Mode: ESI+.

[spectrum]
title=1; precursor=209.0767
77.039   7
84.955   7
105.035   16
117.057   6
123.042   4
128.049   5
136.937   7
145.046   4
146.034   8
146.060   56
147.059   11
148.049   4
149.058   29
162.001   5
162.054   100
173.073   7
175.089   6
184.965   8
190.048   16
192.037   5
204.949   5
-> Ion formula probably C9H14NaO4+. This scan alone may not settle the call. Much of the strong signal is not assigned to this ion. tR 47 s.

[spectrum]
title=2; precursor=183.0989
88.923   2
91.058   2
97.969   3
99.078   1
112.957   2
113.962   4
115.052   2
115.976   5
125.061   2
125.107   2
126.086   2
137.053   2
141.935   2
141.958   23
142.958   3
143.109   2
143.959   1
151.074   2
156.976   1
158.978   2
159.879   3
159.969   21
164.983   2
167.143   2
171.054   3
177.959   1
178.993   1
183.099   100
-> Reads as inorganic or metal-containing ion. This scan alone may not settle the call. Estimated probability 0.78. tR 54 s.

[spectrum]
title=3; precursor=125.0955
81.070   8 C6H9+ (loss of C2H4O)
83.049   17 C5H7O+ (loss of C3H6)
84.958   12
91.053   4 C7H7+ (loss of CH6O)
97.066   4 C6H9O+ (loss of C2H4)
97.095   4
102.971   11
107.085   34 C8H11+ (loss of H2O)
120.980   8
125.096   100 precursor
-> Ion C8H13O+, likely [M+H]+ of C8H12O; structure open. Estimated probability 0.84. tR 58 s.
Ranked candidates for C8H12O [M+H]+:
- 3-propan-2-ylidenecyclopentan-1-one, CC(C)=C1CCC(=O)C1 0.05
- 3,5-Dimethyl-2-cyclohexen-1-one, CC1=CC(=O)CC(C)C1 0.04
- 2,4-dimethylcyclohex-2-en-1-one, CC1=CC(C)CCC1=O 0.04
- 1-(5-methylcyclopenten-1-yl)ethanone, CC(=O)C1=CCCC1C 0.03
- 2,3-Dimethyl-2-cyclohexen-1-one, CC1=C(C)C(=O)CCC1 0.03
- none of these 0.81

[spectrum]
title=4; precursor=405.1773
120.077   4 C6H11NNa+
141.026   4 C3H6N2NaO3+
150.987   4
180.090   7
181.053   8
183.098   4 C8H16NaO3+
192.054   6
199.065   33
200.070   4
217.074   78
219.027   5
227.056   7 C14H8N2Na+
235.086   10
245.067   75 C14H10N2NaO+
246.075   4
247.044   7
257.068   5 C15H10N2NaO+
263.080   100
275.137   5
321.111   6
341.111   5
342.177   5
357.135   4
359.172   13 C21H24N2NaO2+ (loss of CH2O2)
360.188   9
362.191   6
390.109   6
405.174   13 precursor
-> Ion formula probably C22H26N2NaO4+. This scan alone may not settle the call. Estimated probability 0.84. tR 59 s.

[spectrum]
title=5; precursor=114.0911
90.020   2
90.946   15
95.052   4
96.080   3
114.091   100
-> Ion C6H12NO+, likely [M+H]+ of C6H11NO; structure open. tR 60 s.

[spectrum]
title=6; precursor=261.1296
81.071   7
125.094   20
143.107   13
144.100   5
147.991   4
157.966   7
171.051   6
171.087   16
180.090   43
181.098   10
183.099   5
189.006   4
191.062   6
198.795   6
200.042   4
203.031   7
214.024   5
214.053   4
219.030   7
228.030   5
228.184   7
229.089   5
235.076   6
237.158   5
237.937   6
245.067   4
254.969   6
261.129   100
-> Ion formula probably C10H22NaO6+. This ion alone may not settle the call. tR 61 s.

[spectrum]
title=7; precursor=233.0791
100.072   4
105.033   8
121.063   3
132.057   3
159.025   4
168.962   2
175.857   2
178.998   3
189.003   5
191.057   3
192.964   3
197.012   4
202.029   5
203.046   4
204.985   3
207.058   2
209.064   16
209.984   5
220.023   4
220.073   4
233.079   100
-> Ion formula probably C13H13O4+. This scan alone may not settle the call. tR 68 s.

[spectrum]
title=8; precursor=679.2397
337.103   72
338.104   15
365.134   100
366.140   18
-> Ion C35H35N8O5S+, likely [M+H]+ of C35H34N8O5S; structure open. This scan alone may not settle the call. Estimated probability 0.70. tR 76 s.
Ranked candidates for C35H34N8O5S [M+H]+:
- [C-]#[N+]C(=Cc1cc2c(s1)-c1ccc(N(C)CCOC(=O)NCc3ccc(COc4nc(N)nc5nc[nH]c45)cc3)cc1C2(C)C)C(=O)OC 0.20
- COC(=O)C(C#N)=Cc1cc2c(s1)-c1ccc(N(C)CCOC(=O)NCc3ccc(COc4nc(N)nc5nc[nH]c45)cc3)cc1C2(C)C 0.09
- none of these 0.71

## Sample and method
Source: Homo sapiens
MS platform: maXis
Sample: material: feces
Title: Danone fermentation study
Tags: fecal, fermentation, fermented foods
